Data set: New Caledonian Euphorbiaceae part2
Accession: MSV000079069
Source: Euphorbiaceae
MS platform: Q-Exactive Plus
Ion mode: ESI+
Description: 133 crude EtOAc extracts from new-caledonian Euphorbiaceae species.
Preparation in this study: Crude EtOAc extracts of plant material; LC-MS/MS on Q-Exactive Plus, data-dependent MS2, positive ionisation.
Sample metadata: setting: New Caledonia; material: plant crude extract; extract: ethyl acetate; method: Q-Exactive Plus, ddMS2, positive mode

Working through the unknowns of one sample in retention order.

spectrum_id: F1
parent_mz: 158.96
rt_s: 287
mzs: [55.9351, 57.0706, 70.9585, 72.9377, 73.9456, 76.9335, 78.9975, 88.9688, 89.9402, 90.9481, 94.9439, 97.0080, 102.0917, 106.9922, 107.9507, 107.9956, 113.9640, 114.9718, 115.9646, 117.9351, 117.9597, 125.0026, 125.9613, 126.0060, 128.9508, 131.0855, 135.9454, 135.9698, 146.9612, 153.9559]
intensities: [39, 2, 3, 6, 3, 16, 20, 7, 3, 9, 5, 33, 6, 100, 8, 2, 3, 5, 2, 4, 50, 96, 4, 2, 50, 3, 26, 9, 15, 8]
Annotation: Reads as calcium adduct ion (CaC4H2NO2Na+). Confidence 0.69.

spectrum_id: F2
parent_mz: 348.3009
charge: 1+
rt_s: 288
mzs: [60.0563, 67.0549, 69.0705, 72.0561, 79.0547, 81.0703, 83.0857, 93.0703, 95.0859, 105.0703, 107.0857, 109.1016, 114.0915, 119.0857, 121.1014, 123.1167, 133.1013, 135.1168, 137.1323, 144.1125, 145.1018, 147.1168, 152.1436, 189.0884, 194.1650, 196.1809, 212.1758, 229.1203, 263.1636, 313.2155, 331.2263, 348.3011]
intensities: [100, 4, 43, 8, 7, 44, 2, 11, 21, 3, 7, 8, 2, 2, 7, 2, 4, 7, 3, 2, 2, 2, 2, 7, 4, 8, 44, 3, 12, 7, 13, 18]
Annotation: Low-mass fragments fit 109.1016 C8H13+, 107.0857 C8H11+, 95.0859 C7H11+, 93.0703 C7H9+, 81.0703 C6H9+, 79.0547 C6H7+, 72.0561 C2H6N3+, 69.0705 C5H9+.

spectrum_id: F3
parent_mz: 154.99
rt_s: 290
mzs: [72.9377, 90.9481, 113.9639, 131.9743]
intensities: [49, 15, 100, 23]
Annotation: Likely inorganic or metal-containing ion. Confidence 0.80.

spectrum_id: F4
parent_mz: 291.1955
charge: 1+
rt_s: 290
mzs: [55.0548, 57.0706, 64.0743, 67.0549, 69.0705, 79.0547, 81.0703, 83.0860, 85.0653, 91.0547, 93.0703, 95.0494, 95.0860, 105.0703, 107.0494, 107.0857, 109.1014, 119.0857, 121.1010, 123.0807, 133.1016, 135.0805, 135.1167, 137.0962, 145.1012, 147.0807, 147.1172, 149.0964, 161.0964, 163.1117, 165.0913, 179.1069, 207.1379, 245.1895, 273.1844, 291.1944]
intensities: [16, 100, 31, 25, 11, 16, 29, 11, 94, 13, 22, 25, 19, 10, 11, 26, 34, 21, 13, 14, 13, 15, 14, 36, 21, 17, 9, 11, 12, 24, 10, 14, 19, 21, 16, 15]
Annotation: Low-mass fragments fit 165.0913 C10H13O2+, 163.1117 C11H15O+, 149.0964 C10H13O+, 147.1172 C11H15+, 145.1012 C11H13+, 137.0962 C9H13O+, 135.0805 C9H11O+, 123.0807 C8H11O+, 119.0857 C9H11+, 109.1014 C8H13+, 107.0857 C8H11+, 107.0494 C7H7O+, 105.0703 C8H9+, 95.0860 C7H11+, 95.0494 C6H7O+, 93.0703 C7H9+, 91.0547 C7H7+, 85.0653 C5H9O+, 83.0860 C6H11+, 81.0703 C6H9+, 79.0547 C6H7+, 69.0705 C5H9+, 67.0549 C5H7+, 55.0548 C4H7+.

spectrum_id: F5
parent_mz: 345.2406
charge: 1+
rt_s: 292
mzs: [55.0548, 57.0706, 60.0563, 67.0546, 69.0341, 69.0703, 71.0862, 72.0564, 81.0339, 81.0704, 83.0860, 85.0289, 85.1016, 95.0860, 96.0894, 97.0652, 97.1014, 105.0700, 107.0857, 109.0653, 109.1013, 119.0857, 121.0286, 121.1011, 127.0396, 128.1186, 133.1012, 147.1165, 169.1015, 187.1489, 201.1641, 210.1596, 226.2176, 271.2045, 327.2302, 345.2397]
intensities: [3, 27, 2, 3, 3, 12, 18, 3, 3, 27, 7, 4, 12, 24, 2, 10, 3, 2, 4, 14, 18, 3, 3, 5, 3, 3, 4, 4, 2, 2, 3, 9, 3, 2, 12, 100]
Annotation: Low-mass fragments fit 128.1186 C6H14N3+, 127.0396 C6H7O3+, 119.0857 C9H11+, 109.1013 C8H13+, 109.0653 C7H9O+, 107.0857 C8H11+, 105.0700 C8H9+, 97.1014 C7H13+, 97.0652 C6H9O+, 95.0860 C7H11+, 85.1016 C6H13+, 85.0289 C4H5O2+, 83.0860 C6H11+, 81.0704 C6H9+, 81.0339 C5H5O+, 71.0862 C5H11+, 69.0703 C5H9+, 69.0341 C4H5O+, 67.0546 C5H7+, 55.0548 C4H7+.

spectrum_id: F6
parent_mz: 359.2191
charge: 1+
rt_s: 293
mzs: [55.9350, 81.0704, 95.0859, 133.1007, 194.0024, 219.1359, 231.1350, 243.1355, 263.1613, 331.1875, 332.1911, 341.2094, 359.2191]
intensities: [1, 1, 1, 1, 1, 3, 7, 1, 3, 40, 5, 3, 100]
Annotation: Unassigned.

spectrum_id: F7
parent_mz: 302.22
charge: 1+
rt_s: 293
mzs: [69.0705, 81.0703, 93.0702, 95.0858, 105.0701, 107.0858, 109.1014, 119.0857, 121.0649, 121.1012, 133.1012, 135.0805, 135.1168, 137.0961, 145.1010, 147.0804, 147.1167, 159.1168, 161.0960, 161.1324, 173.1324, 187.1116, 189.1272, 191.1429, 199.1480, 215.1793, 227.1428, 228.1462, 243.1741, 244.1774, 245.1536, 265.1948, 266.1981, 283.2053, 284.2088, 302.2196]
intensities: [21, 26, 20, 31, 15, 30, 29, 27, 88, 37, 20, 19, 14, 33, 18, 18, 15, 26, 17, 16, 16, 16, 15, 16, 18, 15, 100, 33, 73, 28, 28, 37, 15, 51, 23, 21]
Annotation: Composition C20H29O2+; not identified further. The selected precursor is its M+1 isotope peak. Confidence 0.94.

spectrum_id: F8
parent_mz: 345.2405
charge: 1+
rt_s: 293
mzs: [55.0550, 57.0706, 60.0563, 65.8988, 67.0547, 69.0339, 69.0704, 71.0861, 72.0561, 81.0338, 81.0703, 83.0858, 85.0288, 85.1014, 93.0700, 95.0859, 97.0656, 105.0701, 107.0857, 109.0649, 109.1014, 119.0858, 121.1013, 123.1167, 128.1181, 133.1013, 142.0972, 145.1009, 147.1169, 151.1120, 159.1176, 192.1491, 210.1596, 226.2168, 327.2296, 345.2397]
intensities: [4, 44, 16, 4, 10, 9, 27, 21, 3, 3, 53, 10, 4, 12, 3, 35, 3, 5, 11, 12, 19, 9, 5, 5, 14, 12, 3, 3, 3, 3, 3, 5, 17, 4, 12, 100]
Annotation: Low-mass fragments fit 151.1120 C10H15O+, 147.1169 C11H15+, 128.1181 C6H14N3+, 119.0858 C9H11+, 109.1014 C8H13+, 109.0649 C7H9O+, 107.0857 C8H11+, 105.0701 C8H9+, 95.0859 C7H11+, 93.0700 C7H9+, 85.1014 C6H13+, 85.0288 C4H5O2+, 83.0858 C6H11+, 81.0703 C6H9+, 81.0338 C5H5O+, 72.0561 C2H6N3+, 71.0861 C5H11+, 69.0704 C5H9+, 69.0339 C4H5O+, 67.0547 C5H7+.

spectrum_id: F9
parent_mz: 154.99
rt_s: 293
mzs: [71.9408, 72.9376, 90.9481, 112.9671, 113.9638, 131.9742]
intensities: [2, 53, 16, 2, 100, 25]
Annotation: Likely inorganic or metal-containing ion. Confidence 0.80.

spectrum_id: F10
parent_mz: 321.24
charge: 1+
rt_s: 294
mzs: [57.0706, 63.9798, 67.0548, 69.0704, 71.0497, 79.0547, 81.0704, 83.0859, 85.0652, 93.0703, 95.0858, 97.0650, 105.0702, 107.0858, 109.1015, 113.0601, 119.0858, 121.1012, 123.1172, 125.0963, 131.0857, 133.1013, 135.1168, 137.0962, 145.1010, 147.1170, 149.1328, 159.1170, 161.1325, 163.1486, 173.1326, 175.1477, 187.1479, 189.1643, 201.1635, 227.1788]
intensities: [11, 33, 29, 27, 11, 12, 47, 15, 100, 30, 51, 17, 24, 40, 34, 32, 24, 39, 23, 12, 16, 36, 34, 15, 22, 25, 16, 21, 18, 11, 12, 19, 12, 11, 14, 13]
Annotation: Low-mass fragments fit 125.0963 C8H13O+, 119.0858 C9H11+, 113.0601 C6H9O2+, 109.1015 C8H13+, 107.0858 C8H11+, 105.0702 C8H9+, 97.0650 C6H9O+, 95.0858 C7H11+, 93.0703 C7H9+, 85.0652 C5H9O+, 83.0859 C6H11+, 81.0704 C6H9+, 79.0547 C6H7+, 71.0497 C4H7O+, 69.0704 C5H9+, 67.0548 C5H7+.

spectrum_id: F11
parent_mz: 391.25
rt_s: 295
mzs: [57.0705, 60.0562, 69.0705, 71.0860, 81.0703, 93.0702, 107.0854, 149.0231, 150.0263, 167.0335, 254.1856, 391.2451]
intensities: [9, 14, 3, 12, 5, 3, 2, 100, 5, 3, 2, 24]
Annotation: Low-mass fragments fit 149.0231 C8H5O3+, 81.0703 C6H9+, 71.0860 C5H11+, 57.0705 C4H9+.

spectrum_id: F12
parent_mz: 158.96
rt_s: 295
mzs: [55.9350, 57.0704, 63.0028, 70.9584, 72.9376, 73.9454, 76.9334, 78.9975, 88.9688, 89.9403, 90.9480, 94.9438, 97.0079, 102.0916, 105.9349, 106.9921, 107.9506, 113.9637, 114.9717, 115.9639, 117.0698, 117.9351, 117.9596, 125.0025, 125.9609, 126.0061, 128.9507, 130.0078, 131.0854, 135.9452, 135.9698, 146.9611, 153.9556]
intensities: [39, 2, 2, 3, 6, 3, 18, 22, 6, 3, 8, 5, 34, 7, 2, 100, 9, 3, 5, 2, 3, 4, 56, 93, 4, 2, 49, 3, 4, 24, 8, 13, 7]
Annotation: Reads as calcium adduct ion (CaC4H2NO2Na+). Confidence 0.69.

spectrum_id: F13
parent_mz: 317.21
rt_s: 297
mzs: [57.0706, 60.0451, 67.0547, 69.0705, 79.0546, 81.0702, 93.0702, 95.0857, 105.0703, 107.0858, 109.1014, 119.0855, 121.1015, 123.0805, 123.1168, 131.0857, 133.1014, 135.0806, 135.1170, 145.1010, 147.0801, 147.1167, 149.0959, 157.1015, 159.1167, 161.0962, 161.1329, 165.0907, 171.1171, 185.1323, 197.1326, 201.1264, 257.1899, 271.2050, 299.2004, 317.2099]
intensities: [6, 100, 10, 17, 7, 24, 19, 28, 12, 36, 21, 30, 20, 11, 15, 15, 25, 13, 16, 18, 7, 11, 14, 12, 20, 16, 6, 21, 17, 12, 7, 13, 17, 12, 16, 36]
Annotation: Low-mass fragments fit 171.1171 C13H15+, 161.1329 C12H17+, 159.1167 C12H15+, 157.1015 C12H13+, 149.0959 C10H13O+, 147.1167 C11H15+, 145.1010 C11H13+, 135.0806 C9H11O+, 131.0857 C10H11+, 123.0805 C8H11O+, 119.0855 C9H11+, 109.1014 C8H13+, 107.0858 C8H11+, 105.0703 C8H9+, 95.0857 C7H11+, 93.0702 C7H9+, 81.0702 C6H9+, 79.0546 C6H7+, 69.0705 C5H9+, 67.0547 C5H7+.

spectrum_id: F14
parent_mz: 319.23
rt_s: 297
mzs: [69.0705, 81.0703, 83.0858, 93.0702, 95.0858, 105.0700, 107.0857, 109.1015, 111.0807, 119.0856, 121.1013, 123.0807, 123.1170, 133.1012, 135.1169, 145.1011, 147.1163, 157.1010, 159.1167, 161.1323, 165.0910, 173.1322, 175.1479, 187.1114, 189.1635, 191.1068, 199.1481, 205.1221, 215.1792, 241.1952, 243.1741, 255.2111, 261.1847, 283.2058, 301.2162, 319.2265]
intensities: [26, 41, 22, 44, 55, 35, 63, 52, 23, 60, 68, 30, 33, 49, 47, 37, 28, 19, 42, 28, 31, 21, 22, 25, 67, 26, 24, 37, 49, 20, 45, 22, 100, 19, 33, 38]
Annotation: Low-mass fragments fit 119.0856 C9H11+, 111.0807 C7H11O+, 109.1015 C8H13+, 107.0857 C8H11+, 105.0700 C8H9+, 95.0858 C7H11+, 93.0702 C7H9+, 83.0858 C6H11+, 81.0703 C6H9+, 69.0705 C5H9+.

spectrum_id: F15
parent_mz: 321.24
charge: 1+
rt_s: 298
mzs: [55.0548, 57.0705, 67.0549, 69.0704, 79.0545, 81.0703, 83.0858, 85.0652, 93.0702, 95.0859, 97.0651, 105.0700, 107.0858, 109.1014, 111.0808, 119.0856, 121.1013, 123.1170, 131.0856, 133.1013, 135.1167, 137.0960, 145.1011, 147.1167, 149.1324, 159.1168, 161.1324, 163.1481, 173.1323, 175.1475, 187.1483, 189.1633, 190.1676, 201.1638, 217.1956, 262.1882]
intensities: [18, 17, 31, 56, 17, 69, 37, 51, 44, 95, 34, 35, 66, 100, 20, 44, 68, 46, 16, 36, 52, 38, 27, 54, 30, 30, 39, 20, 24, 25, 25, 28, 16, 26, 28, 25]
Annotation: Low-mass fragments fit 119.0856 C9H11+, 111.0808 C7H11O+, 109.1014 C8H13+, 107.0858 C8H11+, 105.0700 C8H9+, 97.0651 C6H9O+, 95.0859 C7H11+, 93.0702 C7H9+, 85.0652 C5H9O+, 83.0858 C6H11+, 81.0703 C6H9+, 79.0545 C6H7+, 69.0704 C5H9+, 67.0549 C5H7+, 57.0705 C4H9+, 55.0548 C4H7+.
